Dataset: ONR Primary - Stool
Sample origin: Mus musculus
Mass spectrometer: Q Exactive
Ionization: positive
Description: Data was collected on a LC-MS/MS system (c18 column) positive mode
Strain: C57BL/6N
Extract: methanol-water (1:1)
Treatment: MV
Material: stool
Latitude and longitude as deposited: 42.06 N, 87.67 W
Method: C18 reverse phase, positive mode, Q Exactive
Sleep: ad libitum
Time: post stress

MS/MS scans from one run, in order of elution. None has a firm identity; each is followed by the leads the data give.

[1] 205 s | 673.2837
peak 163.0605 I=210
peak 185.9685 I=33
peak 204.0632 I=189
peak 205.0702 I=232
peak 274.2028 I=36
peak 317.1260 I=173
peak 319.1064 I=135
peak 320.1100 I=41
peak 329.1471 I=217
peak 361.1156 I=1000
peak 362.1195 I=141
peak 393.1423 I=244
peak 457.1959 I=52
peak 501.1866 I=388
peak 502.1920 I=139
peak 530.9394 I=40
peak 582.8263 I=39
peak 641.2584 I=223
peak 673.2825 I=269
Losses from the precursor: CH4O to 641.2584. C34H42N4NaO9+; most likely C34H42N4O9 as [M+Na]+. No structure assigned. A better scan would help confirm this. Estimated probability 0.72.

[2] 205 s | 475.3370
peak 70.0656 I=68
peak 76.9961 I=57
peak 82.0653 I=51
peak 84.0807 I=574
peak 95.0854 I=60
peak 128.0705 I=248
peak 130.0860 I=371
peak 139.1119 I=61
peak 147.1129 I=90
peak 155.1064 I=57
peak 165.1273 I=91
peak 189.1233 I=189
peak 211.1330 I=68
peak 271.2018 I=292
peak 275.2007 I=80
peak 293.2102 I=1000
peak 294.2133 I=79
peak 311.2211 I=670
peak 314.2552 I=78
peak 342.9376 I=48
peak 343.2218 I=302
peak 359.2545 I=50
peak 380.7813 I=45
Best ion formula, uncertain: C24H47N2O7+. Estimated probability 0.59.

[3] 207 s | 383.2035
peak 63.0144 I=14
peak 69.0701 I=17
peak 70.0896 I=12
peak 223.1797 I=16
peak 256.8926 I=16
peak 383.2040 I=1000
[M+H]+ of C24H30O2S, probably Sumarotene, CC(=Cc1ccc(S(C)(=O)=O)cc1)c1ccc2c(c1)C(C)(C)CCC2(C)C.

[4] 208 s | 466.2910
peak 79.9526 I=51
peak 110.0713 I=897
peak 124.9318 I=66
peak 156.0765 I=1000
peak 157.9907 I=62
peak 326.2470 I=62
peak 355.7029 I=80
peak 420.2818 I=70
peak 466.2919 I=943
Best ion formula, uncertain: C24H40N3O6+. Estimated probability 0.62.

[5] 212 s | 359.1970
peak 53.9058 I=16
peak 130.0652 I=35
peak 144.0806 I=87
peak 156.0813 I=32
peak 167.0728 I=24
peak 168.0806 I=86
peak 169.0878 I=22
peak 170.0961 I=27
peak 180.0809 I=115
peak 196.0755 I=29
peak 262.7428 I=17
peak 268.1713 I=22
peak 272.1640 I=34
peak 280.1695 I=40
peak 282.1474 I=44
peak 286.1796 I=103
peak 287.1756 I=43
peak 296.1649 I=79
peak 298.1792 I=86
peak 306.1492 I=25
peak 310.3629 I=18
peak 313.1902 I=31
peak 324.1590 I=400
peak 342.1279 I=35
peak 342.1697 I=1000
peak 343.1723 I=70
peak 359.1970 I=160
Losses from the precursor: NH3 to 342.1697. C20H27N2O4+; most likely C20H26N2O4 as [M+H]+. No structure assigned. Estimated probability 0.89.
Ranked candidates for C20H26N2O4 [M+H]+: O=C(O)CCCCCCCC1NC(C(=O)O)Cc2c1[nH]c1ccccc21 (in silico): 17%; none of these: 83%

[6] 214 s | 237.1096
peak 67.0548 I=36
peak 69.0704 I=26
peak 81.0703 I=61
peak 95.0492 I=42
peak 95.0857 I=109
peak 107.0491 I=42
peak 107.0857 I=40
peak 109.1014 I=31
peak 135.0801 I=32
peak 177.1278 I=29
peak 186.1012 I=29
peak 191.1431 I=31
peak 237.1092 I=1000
Best ion formula, uncertain: C11H18NaO4+. Estimated probability 0.52.

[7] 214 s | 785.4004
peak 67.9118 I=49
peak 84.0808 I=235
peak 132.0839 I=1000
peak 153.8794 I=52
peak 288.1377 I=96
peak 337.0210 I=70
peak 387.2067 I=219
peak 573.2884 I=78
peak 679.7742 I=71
C38H57N8O8S+; most likely C38H56N8O8S as [M+H]+. No structure assigned. Estimated probability 0.75.
Ranked candidates for C38H56N8O8S [M+H]+: CSCCC(C(=O)NC(CCC(N)=O)C(=O)NC(C(=O)NC(Cc1c[nH]c2ccccc12)C(=O)N1CCCC1C(=O)N1CCCC1C(=O)O)C(C)C)N(C)C (in silico): 10%; none of these: 90%

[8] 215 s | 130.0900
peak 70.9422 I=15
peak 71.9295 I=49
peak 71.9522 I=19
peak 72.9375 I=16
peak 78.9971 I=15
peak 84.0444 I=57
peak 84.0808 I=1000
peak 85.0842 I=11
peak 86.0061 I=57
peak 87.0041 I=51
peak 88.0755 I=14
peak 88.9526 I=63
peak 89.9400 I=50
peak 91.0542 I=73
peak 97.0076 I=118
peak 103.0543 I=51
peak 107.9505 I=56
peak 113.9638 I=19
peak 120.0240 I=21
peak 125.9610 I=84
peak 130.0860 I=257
Formula: undetermined. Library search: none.

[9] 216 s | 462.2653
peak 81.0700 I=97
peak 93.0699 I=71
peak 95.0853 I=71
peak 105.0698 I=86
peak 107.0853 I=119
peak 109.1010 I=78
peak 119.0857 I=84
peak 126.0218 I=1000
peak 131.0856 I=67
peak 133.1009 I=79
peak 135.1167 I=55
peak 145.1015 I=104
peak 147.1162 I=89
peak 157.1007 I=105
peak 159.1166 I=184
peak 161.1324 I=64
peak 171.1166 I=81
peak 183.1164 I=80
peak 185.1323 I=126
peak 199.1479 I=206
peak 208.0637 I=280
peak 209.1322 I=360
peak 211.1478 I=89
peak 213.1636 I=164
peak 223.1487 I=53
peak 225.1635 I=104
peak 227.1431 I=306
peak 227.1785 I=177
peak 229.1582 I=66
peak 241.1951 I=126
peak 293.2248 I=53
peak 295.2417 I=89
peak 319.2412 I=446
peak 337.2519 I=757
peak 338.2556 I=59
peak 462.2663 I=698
Best ion formula, uncertain: C26H40NO4S+. Estimated probability 0.64.

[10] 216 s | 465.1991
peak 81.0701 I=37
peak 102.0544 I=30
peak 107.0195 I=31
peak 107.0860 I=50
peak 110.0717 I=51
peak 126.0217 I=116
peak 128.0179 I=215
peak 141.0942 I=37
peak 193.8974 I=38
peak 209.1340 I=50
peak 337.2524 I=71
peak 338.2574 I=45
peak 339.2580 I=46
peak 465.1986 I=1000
Composition C24H30N2NaO6+; not identified further. Another ion of the same compound would help confirm this.

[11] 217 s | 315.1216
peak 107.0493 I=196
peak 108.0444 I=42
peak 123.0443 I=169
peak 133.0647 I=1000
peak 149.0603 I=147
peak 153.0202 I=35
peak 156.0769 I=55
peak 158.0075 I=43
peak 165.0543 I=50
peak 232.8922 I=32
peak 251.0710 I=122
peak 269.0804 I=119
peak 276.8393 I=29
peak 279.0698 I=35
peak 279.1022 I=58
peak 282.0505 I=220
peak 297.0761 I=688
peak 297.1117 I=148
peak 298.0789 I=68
Losses from the precursor: H2O to 297.1117, C2H6O to 269.0804. C18H19O5+; most likely C18H18O5 as [M+H]+. No structure assigned. Estimated probability 0.81.
Ranked candidates for C18H18O5 [M+H]+: 5-Hydroxyenterolactone, O=C1OCC(Cc2cccc(O)c2)C1Cc1cc(O)cc(O)c1: 12%; 6-Hydroxyenterolactone, O=C1OCC(Cc2cccc(O)c2)C1Cc1cc(O)ccc1O: 9%; 4-Hydroxyenterolactone, O=C1OCC(Cc2cccc(O)c2)C1Cc1ccc(O)c(O)c1: 5%; 2-Hydroxyenterolactone, O=C1OCC(Cc2cccc(O)c2)C1Cc1cccc(O)c1O: 3%; none of these: 71%

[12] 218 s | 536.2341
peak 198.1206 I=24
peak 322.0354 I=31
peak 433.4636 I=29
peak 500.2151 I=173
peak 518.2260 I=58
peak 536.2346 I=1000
Best ion formula, uncertain: C24H34N5O9+. Estimated probability 0.53.
Ranked candidates for C24H33N5O9 [M+H]+: Cc1cc2nc3c(=O)[nH]c(=O)nc-3n(CCCCCCC(=O)O)c2cc1NCC(O)C(O)C(O)C(O)CO: 23%; none of these: 77%

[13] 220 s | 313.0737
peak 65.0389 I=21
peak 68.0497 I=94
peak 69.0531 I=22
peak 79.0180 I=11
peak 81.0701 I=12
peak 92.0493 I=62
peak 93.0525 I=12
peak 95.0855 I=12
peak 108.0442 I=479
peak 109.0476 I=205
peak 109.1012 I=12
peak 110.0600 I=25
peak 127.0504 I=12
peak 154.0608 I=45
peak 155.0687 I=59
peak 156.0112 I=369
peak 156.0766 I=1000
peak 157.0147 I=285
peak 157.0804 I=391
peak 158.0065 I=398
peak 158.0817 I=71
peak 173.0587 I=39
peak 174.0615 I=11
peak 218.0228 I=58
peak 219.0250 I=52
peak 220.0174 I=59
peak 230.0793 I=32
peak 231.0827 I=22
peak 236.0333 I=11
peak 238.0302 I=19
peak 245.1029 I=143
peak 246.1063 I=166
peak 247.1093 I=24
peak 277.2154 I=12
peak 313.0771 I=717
By mass alone: 156.0766 C6H10N3O2+, 108.0442 C6H6NO+, 92.0493 C6H6N+, 68.0497 C4H6N+. Formula: undetermined. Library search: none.

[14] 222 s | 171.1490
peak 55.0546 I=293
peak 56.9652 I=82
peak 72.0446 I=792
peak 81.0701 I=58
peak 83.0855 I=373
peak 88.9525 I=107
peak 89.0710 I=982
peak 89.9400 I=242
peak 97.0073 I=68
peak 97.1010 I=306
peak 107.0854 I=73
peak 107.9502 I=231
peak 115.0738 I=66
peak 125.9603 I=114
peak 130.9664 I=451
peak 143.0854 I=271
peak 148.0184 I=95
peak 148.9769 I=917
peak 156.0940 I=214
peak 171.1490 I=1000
[M+H]+ of C9H18N2O; best candidate, uncertain: 3-Cyclohexyl-1,1-dimethylurea, CN(C)C(=O)NC1CCCCC1. Estimated probability 0.58.
Ranked candidates for C9H18N2O [M+H]+: 3-Cyclohexyl-1,1-dimethylurea, CN(C)C(=O)NC1CCCCC1: 58%; none of these: 42%

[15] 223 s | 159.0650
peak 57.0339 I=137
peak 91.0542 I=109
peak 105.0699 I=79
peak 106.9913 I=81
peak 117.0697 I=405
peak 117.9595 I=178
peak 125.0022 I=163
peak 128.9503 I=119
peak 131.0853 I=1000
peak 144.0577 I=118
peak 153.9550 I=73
Best ion formula, uncertain: C7H11O4+. A better scan would help confirm this.
